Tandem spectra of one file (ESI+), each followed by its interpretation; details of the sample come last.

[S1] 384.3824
95.0896:6 98.0980:10 100.1153:10 109.1001:8 111.0825:7 142.1571:9 149.1349:5 156.1727:8 173.1179:5 176.1501:5 182.1947:6 184.1725:8 184.2036:9 198.2249:6 212.2404:8 213.2303:6 214.0158:7 226.2519:7 254.2488:8[C16H32NO+] 280.3012:9[C19H38N+] 282.2929:11 296.2480:5 296.2936:100[C19H38NO+ loss of C5H12O] 296.3316:8[C20H42N+ loss of C4H8O2] 297.3010:17 298.3114:19[C19H40NO+ loss of C5H10O] 299.3107:7 314.3112:6 338.3795:7[C23H48N+ loss of CH2O2] 340.3679:7 341.3601:5 342.3656:6 352.3551:10 353.3605:5 382.4409:72 384.3798:10[precursor]
Annotation: Ion formula probably C24H50NO2+. Confidence 0.82. Eluted at 9.0 min.
Structure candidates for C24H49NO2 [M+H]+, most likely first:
  methyl 11-(dodecylamino)undecanoate, CCCCCCCCCCCCNCCCCCCCCCCC(=O)OC: 0.08
  none of these: 0.92

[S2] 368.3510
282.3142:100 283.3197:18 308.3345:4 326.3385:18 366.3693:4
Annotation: Ion formula probably C23H46NO2+. A better scan would help confirm this. Eluted at 9.1 min.

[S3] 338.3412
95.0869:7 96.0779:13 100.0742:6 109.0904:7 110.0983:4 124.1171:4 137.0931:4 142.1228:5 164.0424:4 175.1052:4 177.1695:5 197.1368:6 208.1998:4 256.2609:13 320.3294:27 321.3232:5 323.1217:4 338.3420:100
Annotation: Ion formula C22H44NO+; adduct and structure open. A better scan would help confirm this. Eluted at 9.1 min.

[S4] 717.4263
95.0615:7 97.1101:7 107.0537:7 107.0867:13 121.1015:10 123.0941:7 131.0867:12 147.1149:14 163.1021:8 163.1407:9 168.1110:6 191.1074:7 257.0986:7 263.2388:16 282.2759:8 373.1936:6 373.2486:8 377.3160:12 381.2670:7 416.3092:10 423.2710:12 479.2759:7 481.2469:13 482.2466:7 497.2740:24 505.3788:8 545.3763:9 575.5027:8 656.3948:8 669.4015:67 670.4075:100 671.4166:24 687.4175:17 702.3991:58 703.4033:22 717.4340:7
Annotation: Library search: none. Formula: undetermined. Losses from the precursor: CH2O to 687.4175. Small ions: 121.1015 C9H13+. Eluted at 9.1 min.

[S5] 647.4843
139.0376:9[C5H8NaO3+] 153.0523:6[C6H10NaO3+] 198.0502:8 209.1115:5 211.0578:12[C8H12NaO5+] 223.1303:11[C11H20NaO3+] 225.0713:3 247.1299:15[C13H20NaO3+] 276.2324:3 277.2168:6[C18H29O2+] 295.1519:4 303.1558:13[C16H24NaO4+] 313.2722:17 314.2792:4 317.2117:6[C20H29O3+] 335.2197:16[C18H32NaO4+] 335.2547:12[C19H36NaO3+] 373.2367:3 391.2444:8[C21H36NaO5+] 394.2613:4 407.2746:20 408.2775:4 421.2846:5 463.3329:6 507.3658:6[C28H52NaO6+] 518.3958:11 519.4011:4 529.3826:4 531.4064:6 559.3958:100[C32H56NaO6+ loss of C5H12O] 560.4026:36[C32H57NaO6+•] 561.4011:7 606.5172:4 629.4766:12[C37H66NaO6+ loss of H2O] 630.4820:6 647.4839:16[precursor]
Annotation: Ion formula probably C37H68NaO7+. Eluted at 9.1 min.

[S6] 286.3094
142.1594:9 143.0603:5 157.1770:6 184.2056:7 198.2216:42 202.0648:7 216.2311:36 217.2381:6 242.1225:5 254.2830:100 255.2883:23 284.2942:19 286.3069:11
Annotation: Ion formula probably C18H40NO+. A better scan would help confirm this. Eluted at 9.1 min.

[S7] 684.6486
109.1027:5 135.1208:4 159.1149:3 161.1319:3 252.2673:16 253.2721:6 254.2842:4 264.2695:53[C18H34N+] 265.2534:22[C18H33O+] 266.2529:6 270.2842:10 282.2789:100[C18H36NO+] 283.2780:16 300.2909:46[C18H38NO2+] 301.2908:7[C22H37+] 318.3058:10 384.3772:7 426.3960:4 589.4865:4 630.6384:4 631.6277:3 648.6331:14[C42H82NO3+ loss of 2 H2O] 649.6227:5 666.6385:42[C42H84NO4+ loss of H2O] 667.6398:17 668.6437:6 681.7219:3 684.6562:5[precursor]
Annotation: A weak lead: Cer 42:0;O4, C42H85NO5, [M+H]+. Confidence 0.53. Eluted at 9.2 min.

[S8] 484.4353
124.1097:4 142.1226:100[C8H16NO+] 143.1266:9 174.1500:37[C9H20NO2+] 175.1559:9 267.2629:5 285.3326:4 311.2939:38[C20H39O2+] 312.2946:17 385.3599:3 481.5530:23 482.5449:9
Annotation: Ion formula C29H58NO4+; adduct and structure open. Likely class: Fatty Acyls. A better scan would help confirm this. Confidence 0.92. Eluted at 9.2 min.

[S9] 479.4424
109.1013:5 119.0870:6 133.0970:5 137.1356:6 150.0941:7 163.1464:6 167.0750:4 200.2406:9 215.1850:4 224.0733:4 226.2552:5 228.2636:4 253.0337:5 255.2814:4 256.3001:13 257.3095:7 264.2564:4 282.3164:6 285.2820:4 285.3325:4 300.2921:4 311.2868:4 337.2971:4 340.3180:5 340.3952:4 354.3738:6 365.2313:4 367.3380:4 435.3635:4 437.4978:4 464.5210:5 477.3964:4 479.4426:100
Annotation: Ion formula C29H60NaO3+; adduct and structure open. This ion alone may not settle the call. Eluted at 9.3 min.

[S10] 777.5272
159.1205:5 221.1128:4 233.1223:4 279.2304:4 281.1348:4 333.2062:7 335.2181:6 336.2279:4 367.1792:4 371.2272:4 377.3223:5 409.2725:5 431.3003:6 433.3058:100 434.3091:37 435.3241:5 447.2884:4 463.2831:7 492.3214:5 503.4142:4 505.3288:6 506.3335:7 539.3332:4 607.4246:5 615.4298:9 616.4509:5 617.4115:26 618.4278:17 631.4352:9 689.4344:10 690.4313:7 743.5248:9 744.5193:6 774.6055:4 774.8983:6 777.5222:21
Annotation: Ion formula probably C43H78KO9+. This ion alone may not settle the call. Eluted at 9.3 min.

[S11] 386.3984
282.3148:75[C19H40N+] 283.3168:15 284.3296:96 285.3320:16 300.3256:100[C19H42NO+ loss of C5H10O] 301.3290:15 338.3813:4 368.3883:14[C24H50NO+ loss of H2O] 386.3935:4
Annotation: Ion formula probably C24H52NO2+. This ion alone may not settle the call. Confidence 0.52. Eluted at 9.4 min.

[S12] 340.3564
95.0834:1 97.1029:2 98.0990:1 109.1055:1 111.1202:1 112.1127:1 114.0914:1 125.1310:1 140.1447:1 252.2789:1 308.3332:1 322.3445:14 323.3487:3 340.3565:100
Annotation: Ion formula C22H46NO+; adduct and structure open. A better scan would help confirm this. Eluted at 9.5 min.

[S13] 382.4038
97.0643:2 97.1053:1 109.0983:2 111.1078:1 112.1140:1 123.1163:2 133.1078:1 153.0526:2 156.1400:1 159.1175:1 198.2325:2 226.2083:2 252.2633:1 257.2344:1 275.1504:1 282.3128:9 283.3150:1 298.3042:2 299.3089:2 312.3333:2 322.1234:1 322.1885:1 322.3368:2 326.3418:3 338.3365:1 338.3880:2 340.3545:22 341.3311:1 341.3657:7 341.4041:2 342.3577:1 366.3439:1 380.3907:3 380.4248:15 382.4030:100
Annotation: Ion formula probably C25H52NO+. Eluted at 9.5 min.

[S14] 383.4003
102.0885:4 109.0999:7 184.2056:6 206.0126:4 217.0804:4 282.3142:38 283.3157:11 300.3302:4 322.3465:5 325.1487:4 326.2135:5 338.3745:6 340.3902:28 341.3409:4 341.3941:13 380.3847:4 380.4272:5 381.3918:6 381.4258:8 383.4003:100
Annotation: Ion formula probably C24H51N2O+. A better scan would help confirm this. Eluted at 9.5 min.

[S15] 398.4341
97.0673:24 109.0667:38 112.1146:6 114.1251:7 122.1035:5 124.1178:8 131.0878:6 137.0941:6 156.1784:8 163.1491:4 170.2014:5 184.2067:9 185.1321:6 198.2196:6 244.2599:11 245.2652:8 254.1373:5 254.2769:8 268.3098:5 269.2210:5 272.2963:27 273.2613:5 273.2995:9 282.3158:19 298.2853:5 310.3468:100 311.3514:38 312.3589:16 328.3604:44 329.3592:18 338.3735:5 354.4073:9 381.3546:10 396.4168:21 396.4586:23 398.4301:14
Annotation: Ion formula probably C26H56NO+. A better scan would help confirm this. Eluted at 9.5 min.

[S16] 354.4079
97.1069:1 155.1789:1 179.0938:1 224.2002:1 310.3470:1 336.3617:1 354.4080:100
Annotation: Ion formula probably C24H52N+. Eluted at 9.6 min.

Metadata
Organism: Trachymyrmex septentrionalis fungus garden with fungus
MS platform: maXis
Sample metadata: strain: JKS1884; method: C18 reverse phase, ESI positive, maXis Q-TOF; material: fungus garden; extract: dichloromethane-methanol 2:1
Study: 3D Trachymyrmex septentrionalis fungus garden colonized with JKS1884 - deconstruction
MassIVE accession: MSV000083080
